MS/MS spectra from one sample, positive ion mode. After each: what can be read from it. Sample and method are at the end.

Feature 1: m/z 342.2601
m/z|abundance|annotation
69.072|25|
81.069|32|
85.028|999|C4H5O2+
86.031|45|
93.069|28|
95.084|40|C7H11+
97.065|25|
105.032|314|C7H5O+
106.036|38|
107.084|34|
111.079|30|
121.099|40|
129.074|26|
135.115|27|
144.100|120|
163.074|323|C10H11O2+ (C9H25NO2 lost)
163.146|70|
164.074|34|
181.157|35|
283.187|109|
313.068|32|
342.261|376|precursor
Interpretation: Best ion formula, uncertain: C19H36NO4+. Class: Fatty Acyls. (p = 0.82). Retention time: 5.3 min.

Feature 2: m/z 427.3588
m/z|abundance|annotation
95.086|25|
109.102|30|
135.082|31|
137.097|45|C9H13O+
149.096|95|C10H13O+
151.077|29|
159.118|21|
163.112|93|C11H15O+
164.083|61|
165.091|999|C10H13O2+
166.095|84|
175.112|37|
177.092|124|C11H13O2+
177.129|20|
187.112|32|
189.127|21|
191.107|101|C12H15O2+
201.127|28|
203.107|32|
205.122|129|C13H17O2+
219.139|50|C14H19O2+
233.155|35|
Interpretation: Best ion formula, uncertain: C29H47O2+. A better scan would help confirm this. (p = 0.84). Retention time: 10.3 min.
Ranked candidates for C29H46O2 [M+H]+: CC(C)=CCCC(C)=CCCC(C)CCCC1(C)CCc2c(C)c(O)c(C)c(C)c2O1 (0.34); not listed (0.66)

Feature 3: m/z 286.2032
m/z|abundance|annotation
85.030|999|C4H5O2+
86.033|53|
105.033|53|C7H5O+ (C8H23NO3 lost)
109.065|37|
125.098|40|C8H13O+ (C7H15NO3 lost)
126.093|52|C7H12NO+ (C8H16O3 lost)
133.103|58|
144.102|86|C7H14NO2+ (C8H14O2 lost)
145.103|43|
147.081|40|C10H11O+ (C5H17NO3 lost)
215.022|72|
215.057|36|
224.202|68|C14H26NO+ (CH2O3 lost)
227.130|152|C12H19O4+ (C3H9N lost)
286.202|263|precursor
Interpretation: Best ion formula, uncertain: C15H28NO4+. A better scan would help confirm this. (p = 0.75). Retention time: 3.7 min.

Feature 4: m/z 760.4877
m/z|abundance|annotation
89.060|53|
133.085|85|
144.077|56|
166.089|36|
177.111|60|
184.072|545|C5H15NO4P+
185.075|29|
188.103|26|
210.115|16|
221.137|14|
232.128|11|
283.263|40|C18H35O2+
311.293|79|C20H39O2+
312.296|14|
333.188|15|
377.212|22|
421.238|12|
757.485|15|
758.007|23|
758.511|32|
760.486|999|precursor
Interpretation: Tentatively the lipid PS O-37:7 (C43H72NO9P, [M+H-H2O]+). (p = 0.60). Retention time: 8.3 min.

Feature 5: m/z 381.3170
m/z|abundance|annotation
81.072|60|
95.086|52|C7H11+
97.103|75|C7H13+
161.098|75|C11H13O+
173.097|67|C12H13O+
185.096|39|C13H13O+ (C14H28 lost)
185.133|56|C14H17+ (C13H24O lost)
199.109|43|
199.146|97|
201.131|49|
202.133|71|
213.128|52|C15H17O+ (C12H24 lost)
215.140|109|
227.144|317|C16H19O+ (C11H22 lost)
228.151|99|
229.160|43|C16H21O+ (C11H20 lost)
241.161|70|C17H21O+ (C10H20 lost)
255.182|55|
268.182|53|
269.193|100|C19H25O+ (C8H16 lost)
270.194|53|
381.317|999|precursor
Interpretation: Best ion formula, uncertain: C27H41O+. A better scan would help confirm this. (p = 0.88). Retention time: 10.0 min.
Ranked candidates: CC(C)CCCC(C)C1CCC2=C3C=CC4CC(=O)CCC4(C)C3=CCC21C as [M+H]+ (0.18); CC(C)CCCC(C)C1CCC2C3=C(CCC21C)C1(C)CCC(O)CC1=CC3=O as [M+H-H2O]+ (0.03); not listed (0.79)

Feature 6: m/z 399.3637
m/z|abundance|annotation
97.066|517|C6H9O+
107.086|66|C8H11+
109.066|999|C7H9O+
110.067|94|
119.087|85|C9H11+
121.101|77|C9H13+
123.082|182|C8H11O+
133.102|63|C10H13+
135.117|87|C10H15+
147.118|73|C11H15+
149.134|123|C11H17+
159.118|69|C12H15+
163.111|114|C11H15O+
173.133|77|C13H17+
177.126|94|C12H17O+
187.149|80|C14H19+
199.153|82|
213.163|71|C16H21+ (C12H26O lost)
255.208|65|C19H27+ (C9H20O lost)
381.353|145|C28H45+ (H2O lost)
397.353|97|
399.365|532|precursor
Interpretation: [M+H]+ of C28H46O; best candidate, uncertain: campest-4-en-3-one, CC(C)C(C)CCC(C)C1CCC2C3CCC4=CC(=O)CCC4(C)C3CCC12C. Class: Steroids and steroid derivatives. (p = 0.66). Retention time: 10.5 min.
Ranked candidates for C28H46O [M+H]+: campest-4-en-3-one, CC(C)C(C)CCC(C)C1CCC2C3CCC4=CC(=O)CCC4(C)C3CCC12C (0.66); CCC(C)CCCC(C)C1CCC2C3CCC4=CC(=O)CCC4(C)C3CCC12C (0.03); not listed (0.31)

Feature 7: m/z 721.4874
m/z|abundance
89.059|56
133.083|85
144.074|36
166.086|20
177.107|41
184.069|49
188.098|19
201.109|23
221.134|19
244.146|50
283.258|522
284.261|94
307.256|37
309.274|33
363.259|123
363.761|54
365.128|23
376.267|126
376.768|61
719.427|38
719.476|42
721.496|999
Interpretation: Best ion formula, uncertain: C39H70NaO10+. This spectrum alone may not be enough to confirm it. Retention time: 8.0 min.

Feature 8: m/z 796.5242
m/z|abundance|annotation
85.103|8|C6H13+
89.061|55|C4H9O2+
133.087|85|C6H13O3+
134.090|6|
144.078|41|
166.092|39|C6H16NO2S+
177.114|42|C8H17O4+
184.073|6|
188.105|32|
210.117|15|C8H20NO3S+
221.140|15|C10H21O5+
232.131|11|
254.144|8|C10H24NO4S+
333.188|15|
377.217|18|
419.229|8|
421.246|13|
459.327|15|
793.575|6|
794.047|41|
794.545|28|
796.524|999|precursor
Interpretation: Likely formula C40H77NO12S ([M+H]+, ion C40H78NO12S+). Class: Sphingolipids. A better scan would help confirm this. (p = 0.79). Retention time: 8.9 min.

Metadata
Species: Homo sapiens
Mass spectrometer: maXis
Preparation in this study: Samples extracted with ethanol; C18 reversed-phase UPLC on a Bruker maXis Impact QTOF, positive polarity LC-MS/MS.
Method: C18 RP-UPLC maXis Impact positive mode
Clinical group: healthy late preterm infant
Material: feces
